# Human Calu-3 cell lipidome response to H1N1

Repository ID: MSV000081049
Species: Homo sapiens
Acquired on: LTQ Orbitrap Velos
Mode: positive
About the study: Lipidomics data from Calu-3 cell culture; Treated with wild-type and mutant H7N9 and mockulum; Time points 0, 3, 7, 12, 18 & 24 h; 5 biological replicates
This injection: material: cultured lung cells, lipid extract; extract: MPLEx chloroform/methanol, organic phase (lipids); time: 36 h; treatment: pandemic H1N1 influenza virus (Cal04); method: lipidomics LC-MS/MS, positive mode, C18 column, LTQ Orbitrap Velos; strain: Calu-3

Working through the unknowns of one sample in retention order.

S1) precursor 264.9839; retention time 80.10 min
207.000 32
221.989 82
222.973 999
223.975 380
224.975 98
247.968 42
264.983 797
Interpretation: Reads as inorganic or metal-containing ion.

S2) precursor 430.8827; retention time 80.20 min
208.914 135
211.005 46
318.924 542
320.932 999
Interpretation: Reads as inorganic or metal-containing ion.

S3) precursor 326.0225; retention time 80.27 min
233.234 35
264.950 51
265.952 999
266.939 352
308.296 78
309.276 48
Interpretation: Reads as inorganic or metal-containing ion. A better scan would help confirm this.

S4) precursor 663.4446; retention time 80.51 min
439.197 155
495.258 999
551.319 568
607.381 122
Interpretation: Losses from the precursor: C4H8 to 607.381. Formula candidates: C38H63O9+ (score 0.22, explains 100%). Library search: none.

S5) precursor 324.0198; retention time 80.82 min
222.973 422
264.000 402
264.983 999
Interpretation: Losses from the precursor: C2H4O2 to 264.000. Formula candidates: C9H10NO12+ (score 0.81, explains 100%). If right, neutral C9H9NO12, [M+H]+. Under C9H10NO12+: peaks explained: 264.983 C7H5O11+, 264.000 C7H6NO10+, 222.973 C5H3O10+. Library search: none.

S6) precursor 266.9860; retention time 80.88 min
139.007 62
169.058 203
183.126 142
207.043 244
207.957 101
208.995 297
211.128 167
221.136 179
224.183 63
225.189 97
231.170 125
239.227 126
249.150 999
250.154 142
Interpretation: Reads as inorganic or metal-containing ion. A better scan would help confirm this.

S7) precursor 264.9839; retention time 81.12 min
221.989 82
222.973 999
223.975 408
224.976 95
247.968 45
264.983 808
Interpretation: Reads as inorganic or metal-containing ion.

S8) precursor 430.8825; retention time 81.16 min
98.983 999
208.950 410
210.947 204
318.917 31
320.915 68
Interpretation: Reads as inorganic or metal-containing ion.
